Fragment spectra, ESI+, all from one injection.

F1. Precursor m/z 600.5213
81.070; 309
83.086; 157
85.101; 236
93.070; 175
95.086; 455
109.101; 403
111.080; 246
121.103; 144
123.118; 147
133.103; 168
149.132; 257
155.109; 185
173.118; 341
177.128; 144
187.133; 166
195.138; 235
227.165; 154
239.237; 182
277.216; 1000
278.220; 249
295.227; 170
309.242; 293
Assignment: Likely formula C35H66O6 ([M+NH4]+, ion C35H70NO6+). This scan alone may not settle the call. (p = 0.78). Elutes at 6.5 min.
Peaks:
- 309.242 C19H33O3+
- 295.227 C18H31O3+
- 277.216 C18H29O2+
- 239.237 C16H31O+
- 227.165 C13H23O3+
- 195.138 C12H19O2+
- 187.133 C10H19O3+
- 177.128 C12H17O+
- 173.118 C9H17O3+
- 149.132 C11H17+
- 111.080 C7H11O+
- 109.101 C8H13+
- 95.086 C7H11+
- 93.070 C7H9+
- 85.101 C6H13+
- 83.086 C6H11+
- 81.070 C6H9+

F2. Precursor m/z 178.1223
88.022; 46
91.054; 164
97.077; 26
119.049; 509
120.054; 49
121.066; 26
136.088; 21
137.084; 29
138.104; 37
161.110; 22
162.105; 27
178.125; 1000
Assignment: Precursor loses C3H9N to 119.049. Candidate ion formulas, none certain: C11H16NO+ (52% of fragment height). Top candidate: [M+H]+ of C11H15NO. Under C11H16NO+: assigned ions: 119.049 C8H7O+, 91.054 C7H7+. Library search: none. Elutes at 6.6 min.

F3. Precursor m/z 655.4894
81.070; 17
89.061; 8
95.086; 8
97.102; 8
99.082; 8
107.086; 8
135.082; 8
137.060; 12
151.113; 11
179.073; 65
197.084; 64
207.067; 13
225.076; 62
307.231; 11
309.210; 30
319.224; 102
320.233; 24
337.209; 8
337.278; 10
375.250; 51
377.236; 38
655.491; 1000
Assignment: Likely formula C39H68O6 ([M+Na]+, ion C39H68NaO6+). This scan alone may not settle the call. (p = 0.76). Elutes at 6.6 min.
Peaks:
- 655.491 C39H68NaO6+ precursor
- 375.250 C21H36NaO4+
- 319.224 C18H32NaO3+
- 225.076 C11H13O5+
- 137.060 C8H9O2+
- 135.082 C9H11O+
- 107.086 C8H11+
- 97.102 C7H13+
- 95.086 C7H11+
- 81.070 C6H9+

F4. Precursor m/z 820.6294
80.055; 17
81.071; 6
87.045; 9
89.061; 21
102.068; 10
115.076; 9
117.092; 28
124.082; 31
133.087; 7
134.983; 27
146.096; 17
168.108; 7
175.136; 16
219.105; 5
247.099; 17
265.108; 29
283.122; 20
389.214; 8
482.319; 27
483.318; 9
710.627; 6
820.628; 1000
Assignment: Composition C46H87NNaO9+; not identified further. Another ion of the same compound would help confirm this. (p = 0.94). Elutes at 6.5 min.
Peaks:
- 820.628 C46H87NNaO9+ precursor
- 283.122 C17H17NO3+•
- 265.108 C14H17O5+
- 247.099 C17H13NO+•
- 219.105 C16H13N+•
- 175.136 C12H17N+•
- 146.096 C10H12N+
- 115.076 C6H11O2+
- 87.045 C4H7O2+
- 81.071 C6H9+

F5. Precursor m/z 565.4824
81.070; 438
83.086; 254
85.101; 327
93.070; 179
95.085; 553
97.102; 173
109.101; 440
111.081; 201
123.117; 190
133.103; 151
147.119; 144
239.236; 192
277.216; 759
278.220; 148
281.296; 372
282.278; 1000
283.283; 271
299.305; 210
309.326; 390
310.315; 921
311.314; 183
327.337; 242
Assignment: Low-mass fragments fit 123.117 C9H15+, 109.101 C8H13+, 97.102 C7H13+, 95.085 C7H11+, 93.070 C7H9+, 85.101 C6H13+, 83.086 C6H11+, 81.070 C6H9+. Formula: undetermined. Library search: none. Elutes at 6.5 min.

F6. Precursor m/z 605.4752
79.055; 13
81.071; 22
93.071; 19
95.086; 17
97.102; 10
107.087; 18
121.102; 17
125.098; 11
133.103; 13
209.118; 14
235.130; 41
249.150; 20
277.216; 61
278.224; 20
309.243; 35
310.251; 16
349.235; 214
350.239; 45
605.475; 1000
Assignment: Likely formula C35H66O6 ([M+Na]+, ion C35H66NaO6+). (p = 0.82). Elutes at 6.6 min.
Peaks:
- 605.475 C35H66NaO6+ precursor
- 349.235 C19H34NaO4+
- 309.243 C19H33O3+
- 249.150 C15H21O3+
- 235.130 C12H20NaO3+
- 209.118 C12H17O3+
- 121.102 C9H13+
- 107.087 C8H11+
- 97.102 C7H13+
- 95.086 C7H11+
- 93.071 C7H9+
- 81.071 C6H9+
- 79.055 C6H7+

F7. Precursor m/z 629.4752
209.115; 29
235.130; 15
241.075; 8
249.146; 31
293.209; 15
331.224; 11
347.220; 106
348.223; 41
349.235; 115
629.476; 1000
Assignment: Tentative composition C37H66NaO6+. (p = 0.65). Elutes at 6.6 min.
Peaks:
- 629.476 C37H66NaO6+ precursor
- 331.224 C19H32NaO3+
- 293.209 C16H30NaO3+
- 249.146 C13H22NaO3+
- 235.130 C12H20NaO3+
- 209.115 C10H18NaO3+

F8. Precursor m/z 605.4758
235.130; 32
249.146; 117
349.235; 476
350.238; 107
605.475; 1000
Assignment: Tentative composition C35H66NaO6+. (p = 0.62). Elutes at 6.5 min.
Peaks:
- 605.475 C35H66NaO6+ precursor
- 349.235 C19H34NaO4+
- 249.146 C13H22NaO3+
- 235.130 C12H20NaO3+

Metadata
Sample origin: Zea mays with Bacillus subtilis
Acquired on: Q-Exactive
Preparation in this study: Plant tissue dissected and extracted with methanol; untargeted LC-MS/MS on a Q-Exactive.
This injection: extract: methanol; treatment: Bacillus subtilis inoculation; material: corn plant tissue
Project: Corn-Bacillus Interaction V
